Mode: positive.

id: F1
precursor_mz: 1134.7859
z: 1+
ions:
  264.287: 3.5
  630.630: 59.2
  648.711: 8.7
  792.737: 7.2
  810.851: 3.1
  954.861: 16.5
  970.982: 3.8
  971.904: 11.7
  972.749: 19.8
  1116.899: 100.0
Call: Best ion formula, uncertain: C60H112NO18+. A better scan would help confirm this. Elutes at 22.7 min.

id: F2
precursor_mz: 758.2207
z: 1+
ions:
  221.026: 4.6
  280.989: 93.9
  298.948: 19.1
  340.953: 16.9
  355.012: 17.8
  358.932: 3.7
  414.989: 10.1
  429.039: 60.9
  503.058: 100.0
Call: Likely siloxane background ion. A better scan would help confirm this. Elutes at 22.7 min.

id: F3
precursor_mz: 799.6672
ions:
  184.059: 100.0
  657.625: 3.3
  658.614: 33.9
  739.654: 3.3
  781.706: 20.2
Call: Composition C46H92N2O6P+; not identified further. A better scan would help confirm this. Elutes at 22.7 min.

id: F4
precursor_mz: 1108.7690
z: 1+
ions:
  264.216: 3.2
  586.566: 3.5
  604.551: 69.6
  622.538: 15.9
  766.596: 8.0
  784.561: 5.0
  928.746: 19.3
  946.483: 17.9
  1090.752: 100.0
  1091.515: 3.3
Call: Best ion formula, uncertain: C58H110NO18+. A better scan would help confirm this. Elutes at 22.7 min.

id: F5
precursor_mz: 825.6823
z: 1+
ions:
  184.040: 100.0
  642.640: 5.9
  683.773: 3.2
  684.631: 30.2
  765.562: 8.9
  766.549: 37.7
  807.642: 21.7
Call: Tentatively the lipid SM 43:3;O2 (C48H93N2O6P, [M+H]+). A better scan would help confirm this. Elutes at 22.7 min.
Peak formulas, by exact mass: m/z 184.040 C11H6NO2+ | m/z 684.631 C45H82NO3+

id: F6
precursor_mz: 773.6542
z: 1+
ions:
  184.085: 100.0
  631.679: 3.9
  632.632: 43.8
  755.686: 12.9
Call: Tentatively the lipid SM 39:1;O2 (C44H89N2O6P, [M+H]+). A better scan would help confirm this. Elutes at 22.7 min.
Peak formulas, by exact mass: m/z 632.632 C42H82NO2+

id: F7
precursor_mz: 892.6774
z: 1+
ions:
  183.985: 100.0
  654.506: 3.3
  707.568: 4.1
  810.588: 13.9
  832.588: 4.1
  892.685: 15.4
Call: Composition C52H95NO8P+; not identified further. A better scan would help confirm this. Some main peaks are unassigned, so the spectrum may be mixed. Elutes at 22.8 min.

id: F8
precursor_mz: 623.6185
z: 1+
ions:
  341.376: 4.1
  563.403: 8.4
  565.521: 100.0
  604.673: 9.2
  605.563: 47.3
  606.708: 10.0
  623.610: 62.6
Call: Likely inorganic or metal-containing ion. A better scan would help confirm this. Elutes at 22.8 min.

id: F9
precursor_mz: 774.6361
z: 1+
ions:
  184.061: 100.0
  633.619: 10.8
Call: Tentatively the lipid PE O-39:1 (C44H88NO7P, [M+H]+). Elutes at 22.9 min.
Peak formulas, by exact mass: m/z 184.061 C8H10NO4+ | m/z 633.619 C42H81O3+

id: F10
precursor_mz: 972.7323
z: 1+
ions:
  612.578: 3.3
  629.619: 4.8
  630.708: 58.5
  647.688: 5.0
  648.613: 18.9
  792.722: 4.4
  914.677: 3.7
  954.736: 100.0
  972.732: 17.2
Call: Best ion formula, uncertain: C54H102NO13+. Elutes at 22.9 min.

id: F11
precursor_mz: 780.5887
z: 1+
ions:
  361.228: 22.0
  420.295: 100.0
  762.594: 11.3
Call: Composition C45H83NO7P+; not identified further. A better scan would help confirm this. Elutes at 23.0 min.

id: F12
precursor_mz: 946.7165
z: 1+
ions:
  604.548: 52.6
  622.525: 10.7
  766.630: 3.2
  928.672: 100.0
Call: Composition C52H100NO13+; not identified further. A better scan would help confirm this. Some main peaks are unassigned, so the spectrum may be mixed. Elutes at 23.0 min.

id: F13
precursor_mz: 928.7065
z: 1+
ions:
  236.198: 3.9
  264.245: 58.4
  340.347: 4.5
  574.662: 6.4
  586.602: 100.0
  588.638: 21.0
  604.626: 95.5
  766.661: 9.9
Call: Tentatively the lipid Hex2Cer 40:1;O2 (C52H99NO13, [M+H-H2O]+). A better scan would help confirm this. Elutes at 23.0 min.

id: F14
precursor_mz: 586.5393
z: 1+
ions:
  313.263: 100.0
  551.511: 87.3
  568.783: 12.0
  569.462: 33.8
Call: Composition C35H72NO5+; not identified further. A better scan would help confirm this. Elutes at 23.1 min.

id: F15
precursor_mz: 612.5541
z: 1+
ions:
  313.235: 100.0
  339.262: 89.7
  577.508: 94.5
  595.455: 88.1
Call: Best ion formula, uncertain: C37H74NO5+. Elutes at 23.1 min.

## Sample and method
Organism or sample type: Homo sapiens
Acquired on: LTQ Orbitrap Velos
Study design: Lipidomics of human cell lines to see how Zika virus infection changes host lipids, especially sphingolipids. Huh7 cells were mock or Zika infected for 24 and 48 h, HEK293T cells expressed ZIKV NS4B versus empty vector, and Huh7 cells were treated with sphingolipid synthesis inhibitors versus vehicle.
Sample metadata: strain: Huh7 cell line; method: positive ion mode lipidomics, LC-MS/MS; time: 48 h post infection; material: cultured cells (lipid extract); treatment: Zika virus infection
Study: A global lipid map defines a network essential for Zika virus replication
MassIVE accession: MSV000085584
